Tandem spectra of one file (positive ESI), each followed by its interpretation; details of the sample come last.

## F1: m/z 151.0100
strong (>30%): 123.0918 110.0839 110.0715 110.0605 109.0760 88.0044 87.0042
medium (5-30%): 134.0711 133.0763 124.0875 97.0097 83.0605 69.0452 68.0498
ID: No confident match or formula. Eluted at 509 s.

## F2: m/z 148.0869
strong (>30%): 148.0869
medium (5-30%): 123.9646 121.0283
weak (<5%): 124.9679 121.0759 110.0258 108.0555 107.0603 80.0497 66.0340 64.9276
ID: The ion is C8H10N3+. Eluted at 510 s.

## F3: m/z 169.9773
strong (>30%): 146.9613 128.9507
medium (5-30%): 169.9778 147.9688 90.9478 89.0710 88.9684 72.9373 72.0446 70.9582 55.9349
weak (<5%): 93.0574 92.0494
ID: Reads as inorganic or metal-containing ion. Eluted at 522 s.

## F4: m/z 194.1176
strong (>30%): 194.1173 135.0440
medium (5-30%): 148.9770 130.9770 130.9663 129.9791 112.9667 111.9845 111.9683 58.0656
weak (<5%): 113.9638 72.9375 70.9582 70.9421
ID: Ion C11H16NO2+, likely [M]+ of C11H16NO2; structure open. Eluted at 511 s.

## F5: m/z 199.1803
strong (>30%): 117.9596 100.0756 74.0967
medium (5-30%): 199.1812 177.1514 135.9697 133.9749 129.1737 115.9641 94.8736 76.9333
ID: Ion C11H23N2O+, likely [M+H]+ of C11H22N2O; structure open. Likely class: Organic carbonic acids and derivatives. Eluted at 521 s.
Fragment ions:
  74.0967 C4H12N+
  100.0756 C5H10NO+ (C6H13N lost)
  199.1812 C11H23N2O+ precursor
Chance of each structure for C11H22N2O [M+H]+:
  3-cyclohexyl-1,1-diethylurea, CCN(CC)C(=O)NC1CCCCC1 0.49
  none of these 0.51

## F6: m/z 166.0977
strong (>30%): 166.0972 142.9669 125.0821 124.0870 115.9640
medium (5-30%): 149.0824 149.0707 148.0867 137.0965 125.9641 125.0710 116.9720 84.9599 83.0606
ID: Ion C8H12N3O+, likely [M+H]+ of C8H11N3O; structure open. Eluted at 508 s.

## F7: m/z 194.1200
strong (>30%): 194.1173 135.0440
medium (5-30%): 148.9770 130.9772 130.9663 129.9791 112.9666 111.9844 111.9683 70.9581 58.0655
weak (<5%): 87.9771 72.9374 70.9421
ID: Ion C11H16NO2+, likely [M+H]+ of C11H15NO2; structure open. Eluted at 521 s.

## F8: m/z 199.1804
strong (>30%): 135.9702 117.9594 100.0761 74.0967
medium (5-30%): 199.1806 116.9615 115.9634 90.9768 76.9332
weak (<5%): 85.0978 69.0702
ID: Ion C11H23N2O+, likely [M+H]+ of C11H22N2O; structure open. Eluted at 511 s.

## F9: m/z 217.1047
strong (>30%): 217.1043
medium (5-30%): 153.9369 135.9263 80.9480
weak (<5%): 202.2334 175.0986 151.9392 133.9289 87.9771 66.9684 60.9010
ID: Reads as inorganic or metal-containing ion. Eluted at 513 s.

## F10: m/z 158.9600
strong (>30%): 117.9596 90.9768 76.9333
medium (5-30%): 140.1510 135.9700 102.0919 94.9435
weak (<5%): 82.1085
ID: Reads as inorganic or metal-containing ion. Eluted at 520 s.

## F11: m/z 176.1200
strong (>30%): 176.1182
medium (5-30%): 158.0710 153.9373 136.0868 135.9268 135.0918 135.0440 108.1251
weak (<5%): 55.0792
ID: Small ions: 136.0868 C7H10N3+, 135.0918 C8H11N2+. Eluted at 520 s.

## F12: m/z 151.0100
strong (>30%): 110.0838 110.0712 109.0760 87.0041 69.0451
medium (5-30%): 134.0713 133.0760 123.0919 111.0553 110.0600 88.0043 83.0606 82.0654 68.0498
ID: Unassigned. Eluted at 520 s.

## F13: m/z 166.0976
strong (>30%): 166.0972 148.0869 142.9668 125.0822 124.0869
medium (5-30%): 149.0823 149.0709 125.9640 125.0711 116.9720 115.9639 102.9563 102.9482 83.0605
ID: Ion C8H12N3O+, likely [M+H]+ of C8H11N3O; structure open. Eluted at 518 s.
Fragment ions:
  83.0605 C4H7N2+ (C4H5NO lost)
  124.0869 C6H10N3+ (C2H2O lost)
  125.0711 C6H9N2O+ (C2H3N lost)
  148.0869 C8H10N3+ (H2O lost)
  149.0709 C8H9N2O+ (NH3 lost)
  166.0972 C8H12N3O+ precursor

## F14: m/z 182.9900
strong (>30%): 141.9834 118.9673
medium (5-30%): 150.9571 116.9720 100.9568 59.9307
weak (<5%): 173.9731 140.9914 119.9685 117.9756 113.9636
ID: Reads as inorganic or metal-containing ion. Eluted at 517 s.

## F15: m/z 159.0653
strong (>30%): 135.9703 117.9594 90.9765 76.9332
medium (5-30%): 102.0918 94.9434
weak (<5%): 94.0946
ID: Reads as inorganic or metal-containing ion. Eluted at 512 s.

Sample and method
Sample origin: Rattus
Instrument: Q Exactive
Preparation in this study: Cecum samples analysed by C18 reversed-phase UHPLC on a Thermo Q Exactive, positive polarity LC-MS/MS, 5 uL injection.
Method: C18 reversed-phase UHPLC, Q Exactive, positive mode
Material: cecum
Project: SEED - Rat Cecum
